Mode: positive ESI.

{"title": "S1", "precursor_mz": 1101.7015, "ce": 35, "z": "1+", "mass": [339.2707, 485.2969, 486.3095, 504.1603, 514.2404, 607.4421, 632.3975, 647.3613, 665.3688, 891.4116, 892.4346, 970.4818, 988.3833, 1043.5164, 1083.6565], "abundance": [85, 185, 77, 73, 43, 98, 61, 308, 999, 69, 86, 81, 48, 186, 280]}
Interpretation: [M+H]+ of C60H92N8O11; a weak lead is Aureobasidin A, CCC(C)C1NC(=O)C2CCCN2C(=O)C(Cc2ccccc2)N(C)C(=O)C(Cc2ccccc2)NC(=O)C(C(C)C)N(C)C(=O)C(C(C)CC)OC(=O)C(C(C)(C)O)N(C)C(=O)C(CC(C)C)NC(=O)C(C(C)C)N(C)C1=O or something close to it. Likely class: Peptidomimetics. This scan alone may not settle the call. Confidence 0.52. RT 53.8 min.
Possible structures for C60H92N8O11 [M+H]+ (probability): Aureobasidin A, CCC(C)C1NC(=O)C2CCCN2C(=O)C(Cc2ccccc2)N(C)C(=O)C(Cc2ccccc2)NC(=O)C(C(C)C)N(C)C(=O)C(C(C)CC)OC(=O)C(C(C)(C)O)N(C)C(=O)C(CC(C)C)NC(=O)C(C(C)C)N(C)C1=O 0.52 | CCC(C)C1OC(=O)C(C(C)(C)O)N(C)C(=O)C(CC(C)C)NC(=O)C(C(C)C)N(C)C(=O)C(CC(C)C)NC(=O)C2CCCN2C(=O)C(Cc2ccccc2)N(C)C(=O)C(Cc2ccccc2)NC(=O)C(C(C)C)N(C)C1=O 0.09 | CCC(C)C1NC(=O)C2CCCN2C(=O)C(Cc2ccccc2)N(C)C(=O)C(Cc2ccccc2)NC(=O)C(C(C)C)N(C)C(=O)C(C(C)CC)OC(=O)C(C(O)CC)N(C)C(=O)C(CC(C)C)NC(=O)C(C(C)C)N(C)C1=O 0.05 | CCC(C)C1N=C(O)C2CCCN2C(=O)C(C(O)c2ccccc2)N(C)C(=O)C(Cc2ccccc2)N=C(O)C(C(C)C)N(C)C(=O)C(C(C)CC)OC(=O)C(C(C)C)N(C)C(=O)C(CC(C)C)N=C(O)C(C(C)C)N(C)C1=O 0.04 | CCC(C)C1NC(=O)C2CCCN2C(=O)C(Cc2ccccc2)N(C)C(=O)C(Cc2ccccc2)NC(=O)C(C(C)C)N(C)C(=O)C(C(C)CC)OC(=O)C(C(C)(C)O)N(C)C(=O)C(C(C)CC)NC(=O)C(C(C)C)N(C)C1=O 0.03 | none of these 0.27

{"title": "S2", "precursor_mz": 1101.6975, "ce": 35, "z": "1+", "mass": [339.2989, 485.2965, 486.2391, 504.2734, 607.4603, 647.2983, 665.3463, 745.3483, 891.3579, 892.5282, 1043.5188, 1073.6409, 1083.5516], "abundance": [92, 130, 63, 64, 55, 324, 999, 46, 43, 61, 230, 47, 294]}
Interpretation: [M+H]+ of C60H92N8O11; a weak lead is Aureobasidin A, CCC(C)C1NC(=O)C2CCCN2C(=O)C(Cc2ccccc2)N(C)C(=O)C(Cc2ccccc2)NC(=O)C(C(C)C)N(C)C(=O)C(C(C)CC)OC(=O)C(C(C)(C)O)N(C)C(=O)C(CC(C)C)NC(=O)C(C(C)C)N(C)C1=O or something close to it. This scan alone may not settle the call. Confidence 0.52. RT 53.9 min.
Possible structures for C60H92N8O11 [M+H]+ (probability): Aureobasidin A, CCC(C)C1NC(=O)C2CCCN2C(=O)C(Cc2ccccc2)N(C)C(=O)C(Cc2ccccc2)NC(=O)C(C(C)C)N(C)C(=O)C(C(C)CC)OC(=O)C(C(C)(C)O)N(C)C(=O)C(CC(C)C)NC(=O)C(C(C)C)N(C)C1=O 0.52 | CCC(C)C1OC(=O)C(C(C)(C)O)N(C)C(=O)C(CC(C)C)NC(=O)C(C(C)C)N(C)C(=O)C(CC(C)C)NC(=O)C2CCCN2C(=O)C(Cc2ccccc2)N(C)C(=O)C(Cc2ccccc2)NC(=O)C(C(C)C)N(C)C1=O 0.09 | CCC(C)C1NC(=O)C2CCCN2C(=O)C(Cc2ccccc2)N(C)C(=O)C(Cc2ccccc2)NC(=O)C(C(C)C)N(C)C(=O)C(C(C)CC)OC(=O)C(C(O)CC)N(C)C(=O)C(CC(C)C)NC(=O)C(C(C)C)N(C)C1=O 0.05 | CCC(C)C1N=C(O)C2CCCN2C(=O)C(C(O)c2ccccc2)N(C)C(=O)C(Cc2ccccc2)N=C(O)C(C(C)C)N(C)C(=O)C(C(C)CC)OC(=O)C(C(C)C)N(C)C(=O)C(CC(C)C)N=C(O)C(C(C)C)N(C)C1=O 0.04 | CCC(C)C1NC(=O)C2CCCN2C(=O)C(Cc2ccccc2)N(C)C(=O)C(Cc2ccccc2)NC(=O)C(C(C)C)N(C)C(=O)C(C(C)CC)OC(=O)C(C(C)(C)O)N(C)C(=O)C(C(C)CC)NC(=O)C(C(C)C)N(C)C1=O 0.03 | none of these 0.27

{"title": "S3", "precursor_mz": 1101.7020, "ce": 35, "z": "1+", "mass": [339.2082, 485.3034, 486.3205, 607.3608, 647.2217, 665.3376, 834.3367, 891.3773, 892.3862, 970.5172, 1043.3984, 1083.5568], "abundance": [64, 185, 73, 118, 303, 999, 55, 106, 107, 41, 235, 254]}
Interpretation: [M+H]+ of C60H92N8O11; a weak lead is Aureobasidin A, CCC(C)C1NC(=O)C2CCCN2C(=O)C(Cc2ccccc2)N(C)C(=O)C(Cc2ccccc2)NC(=O)C(C(C)C)N(C)C(=O)C(C(C)CC)OC(=O)C(C(C)(C)O)N(C)C(=O)C(CC(C)C)NC(=O)C(C(C)C)N(C)C1=O or something close to it. Confidence 0.62. RT 54.0 min.
Possible structures for C60H92N8O11 [M+H]+ (probability): Aureobasidin A, CCC(C)C1NC(=O)C2CCCN2C(=O)C(Cc2ccccc2)N(C)C(=O)C(Cc2ccccc2)NC(=O)C(C(C)C)N(C)C(=O)C(C(C)CC)OC(=O)C(C(C)(C)O)N(C)C(=O)C(CC(C)C)NC(=O)C(C(C)C)N(C)C1=O 0.62 | none of these 0.38

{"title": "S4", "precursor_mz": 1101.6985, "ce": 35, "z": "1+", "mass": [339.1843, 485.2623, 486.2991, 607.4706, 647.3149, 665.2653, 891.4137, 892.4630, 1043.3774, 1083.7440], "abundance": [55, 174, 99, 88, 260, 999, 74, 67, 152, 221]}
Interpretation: [M+H]+ of C60H92N8O11; a weak lead is Aureobasidin A, CCC(C)C1NC(=O)C2CCCN2C(=O)C(Cc2ccccc2)N(C)C(=O)C(Cc2ccccc2)NC(=O)C(C(C)C)N(C)C(=O)C(C(C)CC)OC(=O)C(C(C)(C)O)N(C)C(=O)C(CC(C)C)NC(=O)C(C(C)C)N(C)C1=O or something close to it. Confidence 0.56. RT 54.1 min.
Possible structures for C60H92N8O11 [M+H]+ (probability): Aureobasidin A, CCC(C)C1NC(=O)C2CCCN2C(=O)C(Cc2ccccc2)N(C)C(=O)C(Cc2ccccc2)NC(=O)C(C(C)C)N(C)C(=O)C(C(C)CC)OC(=O)C(C(C)(C)O)N(C)C(=O)C(CC(C)C)NC(=O)C(C(C)C)N(C)C1=O 0.56 | none of these 0.44

{"title": "S5", "precursor_mz": 1101.6986, "ce": 35, "z": "1+", "mass": [339.2750, 391.3219, 485.3053, 486.1858, 514.2175, 607.3544, 647.3086, 665.3111, 891.4596, 892.3534, 988.4150, 1043.4321, 1083.5179], "abundance": [58, 44, 183, 46, 43, 118, 321, 999, 90, 42, 52, 172, 208], "ion": ["C18H35N4O2+", "", "", "", "", "", "", "", "C45H63N8O11+", "", "", "", ""]}
Interpretation: [M+H]+ of C60H92N8O11; a weak lead is Aureobasidin A, CCC(C)C1NC(=O)C2CCCN2C(=O)C(Cc2ccccc2)N(C)C(=O)C(Cc2ccccc2)NC(=O)C(C(C)C)N(C)C(=O)C(C(C)CC)OC(=O)C(C(C)(C)O)N(C)C(=O)C(CC(C)C)NC(=O)C(C(C)C)N(C)C1=O or something close to it. Confidence 0.57. RT 54.2 min.
Possible structures for C60H92N8O11 [M+H]+ (probability): Aureobasidin A, CCC(C)C1NC(=O)C2CCCN2C(=O)C(Cc2ccccc2)N(C)C(=O)C(Cc2ccccc2)NC(=O)C(C(C)C)N(C)C(=O)C(C(C)CC)OC(=O)C(C(C)(C)O)N(C)C(=O)C(CC(C)C)NC(=O)C(C(C)C)N(C)C1=O 0.57 | none of these 0.43

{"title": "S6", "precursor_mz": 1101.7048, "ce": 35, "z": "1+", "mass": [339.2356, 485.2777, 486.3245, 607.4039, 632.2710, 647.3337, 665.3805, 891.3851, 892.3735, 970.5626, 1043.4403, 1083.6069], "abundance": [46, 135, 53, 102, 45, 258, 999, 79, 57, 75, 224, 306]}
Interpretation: [M+H]+ of C60H92N8O11; a weak lead is Aureobasidin A, CCC(C)C1NC(=O)C2CCCN2C(=O)C(Cc2ccccc2)N(C)C(=O)C(Cc2ccccc2)NC(=O)C(C(C)C)N(C)C(=O)C(C(C)CC)OC(=O)C(C(C)(C)O)N(C)C(=O)C(CC(C)C)NC(=O)C(C(C)C)N(C)C1=O or something close to it. Confidence 0.56. RT 54.3 min.
Possible structures for C60H92N8O11 [M+H]+ (probability): Aureobasidin A, CCC(C)C1NC(=O)C2CCCN2C(=O)C(Cc2ccccc2)N(C)C(=O)C(Cc2ccccc2)NC(=O)C(C(C)C)N(C)C(=O)C(C(C)CC)OC(=O)C(C(C)(C)O)N(C)C(=O)C(CC(C)C)NC(=O)C(C(C)C)N(C)C1=O 0.56 | CCC(C)C1OC(=O)C(C(C)(C)O)N(C)C(=O)C(CC(C)C)NC(=O)C(C(C)C)N(C)C(=O)C(CC(C)C)NC(=O)C2CCCN2C(=O)C(Cc2ccccc2)N(C)C(=O)C(Cc2ccccc2)NC(=O)C(C(C)C)N(C)C1=O 0.03 | none of these 0.41

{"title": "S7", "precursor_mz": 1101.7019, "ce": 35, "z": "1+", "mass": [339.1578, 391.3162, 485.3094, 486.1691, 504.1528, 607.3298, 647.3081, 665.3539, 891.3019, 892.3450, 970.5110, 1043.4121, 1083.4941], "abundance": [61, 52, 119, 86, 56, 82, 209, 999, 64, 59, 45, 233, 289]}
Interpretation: [M+H]+ of C60H92N8O11; a weak lead is Aureobasidin A, CCC(C)C1NC(=O)C2CCCN2C(=O)C(Cc2ccccc2)N(C)C(=O)C(Cc2ccccc2)NC(=O)C(C(C)C)N(C)C(=O)C(C(C)CC)OC(=O)C(C(C)(C)O)N(C)C(=O)C(CC(C)C)NC(=O)C(C(C)C)N(C)C1=O or something close to it. Confidence 0.57. RT 54.4 min.
Possible structures for C60H92N8O11 [M+H]+ (probability): Aureobasidin A, CCC(C)C1NC(=O)C2CCCN2C(=O)C(Cc2ccccc2)N(C)C(=O)C(Cc2ccccc2)NC(=O)C(C(C)C)N(C)C(=O)C(C(C)CC)OC(=O)C(C(C)(C)O)N(C)C(=O)C(CC(C)C)NC(=O)C(C(C)C)N(C)C1=O 0.57 | none of these 0.43

{"title": "S8", "precursor_mz": 1101.6926, "ce": 35, "z": "1+", "mass": [391.3690, 485.3138, 486.1235, 504.3325, 535.6099, 598.2931, 607.2959, 632.2292, 647.3834, 664.7094, 665.3133, 891.5046, 1043.5067, 1083.5417], "abundance": [50, 263, 70, 62, 40, 43, 96, 55, 369, 54, 999, 92, 157, 334], "ion": ["C25H47N2O+", "", "", "", "", "", "", "", "", "", "", "", "", ""]}
Interpretation: [M+H]+ of C60H92N8O11; a weak lead is Aureobasidin A, CCC(C)C1NC(=O)C2CCCN2C(=O)C(Cc2ccccc2)N(C)C(=O)C(Cc2ccccc2)NC(=O)C(C(C)C)N(C)C(=O)C(C(C)CC)OC(=O)C(C(C)(C)O)N(C)C(=O)C(CC(C)C)NC(=O)C(C(C)C)N(C)C1=O or something close to it. Confidence 0.56. RT 54.6 min.
Possible structures for C60H92N8O11 [M+H]+ (probability): Aureobasidin A, CCC(C)C1NC(=O)C2CCCN2C(=O)C(Cc2ccccc2)N(C)C(=O)C(Cc2ccccc2)NC(=O)C(C(C)C)N(C)C(=O)C(C(C)CC)OC(=O)C(C(C)(C)O)N(C)C(=O)C(CC(C)C)NC(=O)C(C(C)C)N(C)C1=O 0.56 | none of these 0.44

{"title": "S9", "precursor_mz": 1101.6996, "ce": 35, "z": "1+", "mass": [485.3750, 486.2924, 607.2743, 647.3423, 665.3516, 891.5132, 892.3091, 988.5757, 1043.5225, 1083.5603], "abundance": [114, 68, 76, 263, 999, 80, 97, 43, 226, 288], "ion": ["", "", "", "", "", "C49H71N4O11+", "", "C53H78N7O11+", "", ""]}
Interpretation: [M+H]+ of C60H92N8O11; a weak lead is Aureobasidin A, CCC(C)C1NC(=O)C2CCCN2C(=O)C(Cc2ccccc2)N(C)C(=O)C(Cc2ccccc2)NC(=O)C(C(C)C)N(C)C(=O)C(C(C)CC)OC(=O)C(C(C)(C)O)N(C)C(=O)C(CC(C)C)NC(=O)C(C(C)C)N(C)C1=O or something close to it. Confidence 0.56. RT 54.6 min.

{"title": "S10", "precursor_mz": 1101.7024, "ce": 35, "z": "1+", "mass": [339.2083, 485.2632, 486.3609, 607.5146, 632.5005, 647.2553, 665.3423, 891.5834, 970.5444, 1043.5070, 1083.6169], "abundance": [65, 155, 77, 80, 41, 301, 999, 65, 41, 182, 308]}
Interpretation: [M+H]+ of C60H92N8O11; a weak lead is Aureobasidin A, CCC(C)C1NC(=O)C2CCCN2C(=O)C(Cc2ccccc2)N(C)C(=O)C(Cc2ccccc2)NC(=O)C(C(C)C)N(C)C(=O)C(C(C)CC)OC(=O)C(C(C)(C)O)N(C)C(=O)C(CC(C)C)NC(=O)C(C(C)C)N(C)C1=O or something close to it. Confidence 0.56. RT 54.7 min.

{"title": "S11", "precursor_mz": 1101.6967, "ce": 35, "z": "1+", "mass": [339.3271, 485.2908, 486.3300, 607.2711, 632.3347, 647.3837, 665.3560, 891.4979, 892.4301, 1043.3223, 1073.5381, 1083.6072], "abundance": [47, 181, 113, 92, 40, 273, 999, 89, 43, 133, 53, 301], "ion": ["C22H43O2+", "", "", "", "", "", "", "C46H67N8O10+", "", "", "", ""]}
Interpretation: [M+H]+ of C60H92N8O11; a weak lead is Aureobasidin A, CCC(C)C1NC(=O)C2CCCN2C(=O)C(Cc2ccccc2)N(C)C(=O)C(Cc2ccccc2)NC(=O)C(C(C)C)N(C)C(=O)C(C(C)CC)OC(=O)C(C(C)(C)O)N(C)C(=O)C(CC(C)C)NC(=O)C(C(C)C)N(C)C1=O or something close to it. Confidence 0.56. RT 54.7 min.

{"title": "S12", "precursor_mz": 1101.6984, "ce": 35, "z": "1+", "mass": [339.1533, 391.3166, 485.2885, 486.0837, 536.2499, 607.2714, 632.3336, 647.3431, 665.2444, 891.3807, 892.4266, 970.4803, 988.5645, 1043.4559, 1083.6445], "abundance": [76, 48, 261, 104, 56, 89, 42, 260, 999, 127, 68, 42, 44, 187, 301], "ion": ["", "", "", "", "", "", "", "", "C33H37N4O11+", "", "", "", "", "", ""]}
Interpretation: [M+H]+ of C60H92N8O11; a weak lead is Aureobasidin A, CCC(C)C1NC(=O)C2CCCN2C(=O)C(Cc2ccccc2)N(C)C(=O)C(Cc2ccccc2)NC(=O)C(C(C)C)N(C)C(=O)C(C(C)CC)OC(=O)C(C(C)(C)O)N(C)C(=O)C(CC(C)C)NC(=O)C(C(C)C)N(C)C1=O or something close to it. Confidence 0.62. RT 55.1 min.
Possible structures for C60H92N8O11 [M+H]+ (probability): Aureobasidin A, CCC(C)C1NC(=O)C2CCCN2C(=O)C(Cc2ccccc2)N(C)C(=O)C(Cc2ccccc2)NC(=O)C(C(C)C)N(C)C(=O)C(C(C)CC)OC(=O)C(C(C)(C)O)N(C)C(=O)C(CC(C)C)NC(=O)C(C(C)C)N(C)C1=O 0.62 | none of these 0.38

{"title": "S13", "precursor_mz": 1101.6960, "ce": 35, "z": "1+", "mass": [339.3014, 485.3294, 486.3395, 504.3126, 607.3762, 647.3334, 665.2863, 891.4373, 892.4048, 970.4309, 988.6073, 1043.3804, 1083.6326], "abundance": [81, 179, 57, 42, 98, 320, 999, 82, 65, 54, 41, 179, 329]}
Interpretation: [M+H]+ of C60H92N8O11; a weak lead is Aureobasidin A, CCC(C)C1NC(=O)C2CCCN2C(=O)C(Cc2ccccc2)N(C)C(=O)C(Cc2ccccc2)NC(=O)C(C(C)C)N(C)C(=O)C(C(C)CC)OC(=O)C(C(C)(C)O)N(C)C(=O)C(CC(C)C)NC(=O)C(C(C)C)N(C)C1=O or something close to it. Confidence 0.56. RT 55.1 min.
Possible structures for C60H92N8O11 [M+H]+ (probability): Aureobasidin A, CCC(C)C1NC(=O)C2CCCN2C(=O)C(Cc2ccccc2)N(C)C(=O)C(Cc2ccccc2)NC(=O)C(C(C)C)N(C)C(=O)C(C(C)CC)OC(=O)C(C(C)(C)O)N(C)C(=O)C(CC(C)C)NC(=O)C(C(C)C)N(C)C1=O 0.56 | none of these 0.44

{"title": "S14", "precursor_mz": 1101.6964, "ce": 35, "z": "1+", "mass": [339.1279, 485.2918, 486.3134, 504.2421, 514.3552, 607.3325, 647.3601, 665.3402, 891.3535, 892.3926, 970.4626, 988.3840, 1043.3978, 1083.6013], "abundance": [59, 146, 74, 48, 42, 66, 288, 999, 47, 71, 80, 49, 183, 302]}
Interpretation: [M+H]+ of C60H92N8O11; a weak lead is Aureobasidin A, CCC(C)C1NC(=O)C2CCCN2C(=O)C(Cc2ccccc2)N(C)C(=O)C(Cc2ccccc2)NC(=O)C(C(C)C)N(C)C(=O)C(C(C)CC)OC(=O)C(C(C)(C)O)N(C)C(=O)C(CC(C)C)NC(=O)C(C(C)C)N(C)C1=O or something close to it. Confidence 0.56. RT 55.2 min.
Possible structures for C60H92N8O11 [M+H]+ (probability): Aureobasidin A, CCC(C)C1NC(=O)C2CCCN2C(=O)C(Cc2ccccc2)N(C)C(=O)C(Cc2ccccc2)NC(=O)C(C(C)C)N(C)C(=O)C(C(C)CC)OC(=O)C(C(C)(C)O)N(C)C(=O)C(CC(C)C)NC(=O)C(C(C)C)N(C)C1=O 0.56 | none of these 0.44

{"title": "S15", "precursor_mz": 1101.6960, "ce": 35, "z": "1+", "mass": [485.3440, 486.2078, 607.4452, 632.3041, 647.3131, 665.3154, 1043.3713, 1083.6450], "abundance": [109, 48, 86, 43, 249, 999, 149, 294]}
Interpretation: [M+H]+ of C60H92N8O11; a weak lead is Aureobasidin A, CCC(C)C1NC(=O)C2CCCN2C(=O)C(Cc2ccccc2)N(C)C(=O)C(Cc2ccccc2)NC(=O)C(C(C)C)N(C)C(=O)C(C(C)CC)OC(=O)C(C(C)(C)O)N(C)C(=O)C(CC(C)C)NC(=O)C(C(C)C)N(C)C1=O or something close to it. Confidence 0.56. RT 55.4 min.

{"title": "S16", "precursor_mz": 1101.7003, "ce": 35, "z": "1+", "mass": [339.1406, 485.3454, 486.2539, 607.2140, 632.2283, 647.3691, 665.3098, 891.4528, 892.3451, 1043.4775, 1083.6638], "abundance": [58, 185, 57, 97, 49, 263, 999, 69, 47, 187, 282], "ion": ["", "", "", "", "", "", "", "C45H63N8O11+", "", "", ""]}
Interpretation: [M+H]+ of C60H92N8O11; a weak lead is Aureobasidin A, CCC(C)C1NC(=O)C2CCCN2C(=O)C(Cc2ccccc2)N(C)C(=O)C(Cc2ccccc2)NC(=O)C(C(C)C)N(C)C(=O)C(C(C)CC)OC(=O)C(C(C)(C)O)N(C)C(=O)C(CC(C)C)NC(=O)C(C(C)C)N(C)C1=O or something close to it. Confidence 0.62. RT 55.5 min.
Possible structures for C60H92N8O11 [M+H]+ (probability): Aureobasidin A, CCC(C)C1NC(=O)C2CCCN2C(=O)C(Cc2ccccc2)N(C)C(=O)C(Cc2ccccc2)NC(=O)C(C(C)C)N(C)C(=O)C(C(C)CC)OC(=O)C(C(C)(C)O)N(C)C(=O)C(CC(C)C)NC(=O)C(C(C)C)N(C)C1=O 0.62 | none of these 0.38

{"title": "S17", "precursor_mz": 1101.7014, "ce": 35, "z": "1+", "mass": [339.3229, 485.2874, 486.3049, 607.1954, 647.3625, 665.2546, 891.3750, 892.3489, 970.4077, 1043.4757, 1083.5154], "abundance": [49, 146, 71, 86, 195, 999, 40, 41, 41, 135, 270], "ion": ["", "", "", "", "", "C32H37N6O10+", "", "", "", "", ""]}
Interpretation: [M+H]+ of C60H92N8O11; a weak lead is Aureobasidin A, CCC(C)C1NC(=O)C2CCCN2C(=O)C(Cc2ccccc2)N(C)C(=O)C(Cc2ccccc2)NC(=O)C(C(C)C)N(C)C(=O)C(C(C)CC)OC(=O)C(C(C)(C)O)N(C)C(=O)C(CC(C)C)NC(=O)C(C(C)C)N(C)C1=O or something close to it. Confidence 0.56. RT 55.7 min.

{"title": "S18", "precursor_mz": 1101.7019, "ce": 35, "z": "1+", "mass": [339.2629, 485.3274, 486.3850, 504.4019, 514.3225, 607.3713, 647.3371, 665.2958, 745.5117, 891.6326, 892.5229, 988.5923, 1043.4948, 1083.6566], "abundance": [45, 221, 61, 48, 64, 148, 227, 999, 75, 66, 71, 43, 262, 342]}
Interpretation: [M+H]+ of C60H92N8O11; a weak lead is Aureobasidin A, CCC(C)C1NC(=O)C2CCCN2C(=O)C(Cc2ccccc2)N(C)C(=O)C(Cc2ccccc2)NC(=O)C(C(C)C)N(C)C(=O)C(C(C)CC)OC(=O)C(C(C)(C)O)N(C)C(=O)C(CC(C)C)NC(=O)C(C(C)C)N(C)C1=O or something close to it. Confidence 0.56. RT 55.9 min.

{"title": "S19", "precursor_mz": 1101.6975, "ce": 35, "z": "1+", "mass": [339.2338, 391.2061, 485.3303, 486.1732, 514.2355, 536.3104, 598.2687, 607.3325, 632.2062, 647.3319, 664.7657, 665.3784, 891.3599, 892.3226, 1042.9678, 1043.5928, 1083.5383], "abundance": [77, 62, 234, 61, 55, 41, 43, 112, 60, 294, 105, 999, 57, 76, 41, 270, 328], "ion": ["", "", "", "", "", "", "", "", "C30H30N7O9+", "", "", "", "", "", "", "", ""]}
Interpretation: [M+H]+ of C60H92N8O11; a weak lead is Aureobasidin A, CCC(C)C1NC(=O)C2CCCN2C(=O)C(Cc2ccccc2)N(C)C(=O)C(Cc2ccccc2)NC(=O)C(C(C)C)N(C)C(=O)C(C(C)CC)OC(=O)C(C(C)(C)O)N(C)C(=O)C(CC(C)C)NC(=O)C(C(C)C)N(C)C1=O or something close to it. Confidence 0.56. RT 56.2 min.
Possible structures for C60H92N8O11 [M+H]+ (probability): Aureobasidin A, CCC(C)C1NC(=O)C2CCCN2C(=O)C(Cc2ccccc2)N(C)C(=O)C(Cc2ccccc2)NC(=O)C(C(C)C)N(C)C(=O)C(C(C)CC)OC(=O)C(C(C)(C)O)N(C)C(=O)C(CC(C)C)NC(=O)C(C(C)C)N(C)C1=O 0.56 | none of these 0.44

{"title": "S20", "precursor_mz": 1101.7004, "ce": 35, "z": "1+", "mass": [339.0167, 485.3092, 486.3100, 598.3191, 607.3686, 632.1902, 647.2190, 665.3056, 891.3268, 892.3043, 970.4800, 1043.5271, 1083.5325], "abundance": [56, 129, 105, 45, 109, 42, 371, 999, 59, 74, 83, 262, 333], "ion": ["", "", "", "", "", "C32H30N3O11+", "", "", "", "", "", "", ""]}
Interpretation: [M+H]+ of C60H92N8O11; a weak lead is Aureobasidin A, CCC(C)C1NC(=O)C2CCCN2C(=O)C(Cc2ccccc2)N(C)C(=O)C(Cc2ccccc2)NC(=O)C(C(C)C)N(C)C(=O)C(C(C)CC)OC(=O)C(C(C)(C)O)N(C)C(=O)C(CC(C)C)NC(=O)C(C(C)C)N(C)C1=O or something close to it. Confidence 0.56. RT 56.4 min.
Possible structures for C60H92N8O11 [M+H]+ (probability): Aureobasidin A, CCC(C)C1NC(=O)C2CCCN2C(=O)C(Cc2ccccc2)N(C)C(=O)C(Cc2ccccc2)NC(=O)C(C(C)C)N(C)C(=O)C(C(C)CC)OC(=O)C(C(C)(C)O)N(C)C(=O)C(CC(C)C)NC(=O)C(C(C)C)N(C)C1=O 0.56 | none of these 0.44

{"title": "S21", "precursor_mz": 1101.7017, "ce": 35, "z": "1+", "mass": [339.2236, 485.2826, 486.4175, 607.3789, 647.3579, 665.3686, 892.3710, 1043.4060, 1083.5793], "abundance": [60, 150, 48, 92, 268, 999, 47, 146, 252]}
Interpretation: [M+H]+ of C60H92N8O11; a weak lead is Aureobasidin A, CCC(C)C1NC(=O)C2CCCN2C(=O)C(Cc2ccccc2)N(C)C(=O)C(Cc2ccccc2)NC(=O)C(C(C)C)N(C)C(=O)C(C(C)CC)OC(=O)C(C(C)(C)O)N(C)C(=O)C(CC(C)C)NC(=O)C(C(C)C)N(C)C1=O or something close to it. Confidence 0.56. RT 56.6 min.

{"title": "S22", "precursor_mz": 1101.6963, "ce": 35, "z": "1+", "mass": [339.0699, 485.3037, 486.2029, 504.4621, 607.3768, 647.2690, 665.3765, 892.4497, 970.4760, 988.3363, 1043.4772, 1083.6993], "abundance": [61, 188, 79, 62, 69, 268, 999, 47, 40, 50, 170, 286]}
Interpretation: [M+H]+ of C60H92N8O11; a weak lead is Aureobasidin A, CCC(C)C1NC(=O)C2CCCN2C(=O)C(Cc2ccccc2)N(C)C(=O)C(Cc2ccccc2)NC(=O)C(C(C)C)N(C)C(=O)C(C(C)CC)OC(=O)C(C(C)(C)O)N(C)C(=O)C(CC(C)C)NC(=O)C(C(C)C)N(C)C1=O or something close to it. Confidence 0.62. RT 56.6 min.
Possible structures for C60H92N8O11 [M+H]+ (probability): Aureobasidin A, CCC(C)C1NC(=O)C2CCCN2C(=O)C(Cc2ccccc2)N(C)C(=O)C(Cc2ccccc2)NC(=O)C(C(C)C)N(C)C(=O)C(C(C)CC)OC(=O)C(C(C)(C)O)N(C)C(=O)C(CC(C)C)NC(=O)C(C(C)C)N(C)C1=O 0.62 | none of these 0.38

{"title": "S23", "precursor_mz": 1101.6986, "ce": 35, "z": "1+", "mass": [339.2594, 485.2683, 486.2077, 504.2372, 598.3490, 607.3188, 647.4026, 665.2976, 891.4523, 892.4200, 1043.4333, 1073.5663, 1083.6290], "abundance": [74, 154, 87, 71, 59, 100, 286, 999, 59, 61, 225, 52, 328], "ion": ["", "", "", "", "", "", "", "", "C45H63N8O11+", "", "", "", ""]}
Interpretation: [M+H]+ of C60H92N8O11; a weak lead is Aureobasidin A, CCC(C)C1NC(=O)C2CCCN2C(=O)C(Cc2ccccc2)N(C)C(=O)C(Cc2ccccc2)NC(=O)C(C(C)C)N(C)C(=O)C(C(C)CC)OC(=O)C(C(C)(C)O)N(C)C(=O)C(CC(C)C)NC(=O)C(C(C)C)N(C)C1=O or something close to it. Confidence 0.56. RT 56.8 min.

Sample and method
Source given for the study: Eucommia ulmoides
MS platform: LTQ-FT (Thermo Fisher Scientific)
Run details: isolate: KDRI2022_SE33_EU0001; tissue: leaf; organism: Eucommia ulmoides
Dataset: Eucommia ulmoides leaf metabolite analysis
Repository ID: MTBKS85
